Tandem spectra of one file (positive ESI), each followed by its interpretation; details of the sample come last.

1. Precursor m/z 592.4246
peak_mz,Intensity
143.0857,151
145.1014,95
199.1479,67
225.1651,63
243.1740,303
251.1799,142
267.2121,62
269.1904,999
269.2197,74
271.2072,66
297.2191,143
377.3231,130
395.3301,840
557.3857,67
Low-mass fragments fit 145.1014 C11H13+, 143.0857 C11H11+. No confident formula. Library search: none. RT = 1026 s

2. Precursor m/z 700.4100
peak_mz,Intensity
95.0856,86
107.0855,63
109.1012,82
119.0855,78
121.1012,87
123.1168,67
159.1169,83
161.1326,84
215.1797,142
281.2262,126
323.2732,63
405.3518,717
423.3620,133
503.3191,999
Low-mass fragments fit 161.1326 C12H17+, 159.1169 C12H15+, 123.1168 C9H15+, 121.1012 C9H13+, 119.0855 C9H11+, 109.1012 C8H13+, 107.0855 C8H11+, 95.0856 C7H11+. No confident formula. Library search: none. RT = 1017 s

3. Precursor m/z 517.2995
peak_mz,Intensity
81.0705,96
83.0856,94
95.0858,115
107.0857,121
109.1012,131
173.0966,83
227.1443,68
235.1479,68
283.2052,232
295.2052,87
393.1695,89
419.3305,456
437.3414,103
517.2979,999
Precursor loses SO3 to 437.3414. Low-mass fragments fit 109.1012 C8H13+, 107.0857 C8H11+, 95.0858 C7H11+, 83.0856 C6H11+, 81.0705 C6H9+. No confident formula. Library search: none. RT = 1018 s

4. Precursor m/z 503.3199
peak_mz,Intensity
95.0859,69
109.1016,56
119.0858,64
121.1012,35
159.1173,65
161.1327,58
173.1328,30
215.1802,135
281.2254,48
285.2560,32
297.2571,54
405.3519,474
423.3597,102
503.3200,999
Tentative formulas, best first: C30H47O4S+, score 0.56. If C30H47O4S+: fragment formulas: 405.3519 C30H45+, 297.2571 C22H33+, 281.2254 C21H29+, 215.1802 C16H23+, 173.1328 C13H17+, 161.1327 C12H17+, 159.1173 C12H15+, 121.1012 C9H13+, 119.0858 C9H11+, 109.1016 C8H13+, 95.0859 C7H11+. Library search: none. RT = 1023 s

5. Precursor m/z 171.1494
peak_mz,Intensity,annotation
83.0858,67,C6H11+ (C3H8N2O lost)
88.9526,121,
89.0711,666,C3H9N2O+ (C6H10 lost)
90.9479,16,
106.9426,17,
106.9631,23,
129.1475,16,
129.9585,15,
147.9694,55,
171.1493,999,precursor
Ion C9H19N2O+, likely [M+H]+ of C9H18N2O; structure open. Estimated probability 0.80. RT = 1021 s

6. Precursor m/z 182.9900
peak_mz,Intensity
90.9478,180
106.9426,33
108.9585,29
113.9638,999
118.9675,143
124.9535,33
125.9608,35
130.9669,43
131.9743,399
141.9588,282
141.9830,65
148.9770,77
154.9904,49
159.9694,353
Likely inorganic or metal-containing ion. Estimated probability 0.80. RT = 1029 s

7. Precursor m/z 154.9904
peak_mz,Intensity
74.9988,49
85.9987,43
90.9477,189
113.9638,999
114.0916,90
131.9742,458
Likely inorganic or metal-containing ion. Estimated probability 0.80. RT = 1021 s

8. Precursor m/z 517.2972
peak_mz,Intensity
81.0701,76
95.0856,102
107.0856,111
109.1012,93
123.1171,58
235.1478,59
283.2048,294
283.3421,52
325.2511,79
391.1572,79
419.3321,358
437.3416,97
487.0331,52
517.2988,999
Precursor loses SO3 to 437.3416. Low-mass fragments fit 123.1171 C9H15+, 109.1012 C8H13+, 107.0856 C8H11+, 95.0856 C7H11+, 81.0701 C6H9+. Tentative formulas, best first: C30H45O5S+, score 0.27. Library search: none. RT = 1019 s

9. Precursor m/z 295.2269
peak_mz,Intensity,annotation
81.0338,136,C5H5O+
81.0703,293,C6H9+
93.0699,234,C7H9+
95.0492,194,C6H7O+
105.0700,202,C8H9+ (C10H22O3 lost)
107.0857,202,C8H11+ (C10H20O3 lost)
109.1014,191,C8H13+ (C10H18O3 lost)
119.0857,160,C9H11+ (C9H20O3 lost)
121.1011,139,C9H13+ (C9H18O3 lost)
133.1013,210,C10H13+ (C8H18O3 lost)
147.1171,141,C11H15+ (C7H16O3 lost)
151.1119,455,C10H15O+ (C8H16O2 lost)
161.1331,141,C12H17+ (C6H14O3 lost)
277.2161,999,C18H29O2+ (H2O lost)
Ion C18H31O3+, likely [M+H]+ of C18H30O3; structure open. Estimated probability 0.96. RT = 1025 s

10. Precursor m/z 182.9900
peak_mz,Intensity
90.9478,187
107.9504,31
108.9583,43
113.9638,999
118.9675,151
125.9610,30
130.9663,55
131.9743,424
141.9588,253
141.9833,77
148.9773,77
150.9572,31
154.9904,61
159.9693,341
Likely inorganic or metal-containing ion. Estimated probability 0.80. RT = 1023 s

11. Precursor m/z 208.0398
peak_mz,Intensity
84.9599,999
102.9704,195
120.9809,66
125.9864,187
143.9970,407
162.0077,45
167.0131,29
Reads as calcium adduct ion (CaC7H10N3O2+). Estimated probability 0.80. RT = 1022 s

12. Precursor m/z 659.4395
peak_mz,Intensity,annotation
84.0445,190,C4H6NO+
103.0866,218,C4H11N2O+
107.0852,86,C8H11+
129.0657,182,C5H9N2O2+
130.0500,395,C5H8NO3+
147.0767,428,C5H11N2O3+
191.1796,99,C14H23+
214.1181,361,C9H16N3O3+
215.1023,99,C9H15N2O4+
232.1293,999,C9H18N3O4+
283.2424,93,C21H31+
301.2531,237,C21H33O+
357.2794,170,C24H37O2+
400.3224,98,C26H42NO2+
[M+H]+ of C36H58N4O7; a weak lead is Fusaristatin A, C=C1NC(=O)C(C)C(CCC(C)C(=O)C=CC(C)=CCCC(C)CCCCCC)OC(=O)C(CCC(N)=O)NC(=O)C(C)CNC1=O or something close to it. Estimated probability 0.50. RT = 1034 s.
Chance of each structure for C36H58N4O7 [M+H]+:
  Fusaristatin A, C=C1NC(=O)C(C)C(CCC(C)C(=O)C=CC(C)=CCCC(C)CCCCCC)OC(=O)C(CCC(N)=O)NC(=O)C(C)CNC1=O 21%
  something else 79%

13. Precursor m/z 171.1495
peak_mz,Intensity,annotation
83.0857,80,C6H11+ (C3H8N2O lost)
88.9527,173,
89.0711,661,C3H9N2O+ (C6H10 lost)
90.9477,18,
106.9632,17,
108.0700,14,
109.1327,16,
129.9590,19,
147.9696,45,
147.9904,15,
171.1493,999,precursor
Ion C9H19N2O+, likely [M+H]+ of C9H18N2O; structure open. Estimated probability 0.80. RT = 1016 s

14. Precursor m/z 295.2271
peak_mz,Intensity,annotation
79.0545,151,C6H7+
81.0338,174,C5H5O+
81.0701,239,C6H9+
93.0700,276,C7H9+
95.0494,221,C6H7O+
95.0856,162,C7H11+
105.0700,153,C8H9+ (C10H22O3 lost)
107.0858,230,C8H11+ (C10H20O3 lost)
133.1015,177,C10H13+ (C8H18O3 lost)
147.1169,154,C11H15+ (C7H16O3 lost)
149.1327,126,C11H17+ (C7H14O3 lost)
151.1121,422,C10H15O+ (C8H16O2 lost)
161.1324,275,C12H17+ (C6H14O3 lost)
277.2162,999,C18H29O2+ (H2O lost)
Ion C18H31O3+, likely [M+H]+ of C18H30O3; structure open. Estimated probability 0.97. RT = 1030 s

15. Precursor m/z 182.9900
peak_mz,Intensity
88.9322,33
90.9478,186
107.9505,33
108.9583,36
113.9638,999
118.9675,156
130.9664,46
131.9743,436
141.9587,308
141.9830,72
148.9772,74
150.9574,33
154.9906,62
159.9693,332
Likely inorganic or metal-containing ion. Estimated probability 0.80. RT = 1017 s

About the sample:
Source: Fusarium culmorum
Mass spectrometer: Q-Exactive
Preparation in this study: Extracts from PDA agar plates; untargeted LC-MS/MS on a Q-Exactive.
This injection: treatment: monoculture; medium: PDA agar
Project: Fusarium - Serratia Interaction
Accession: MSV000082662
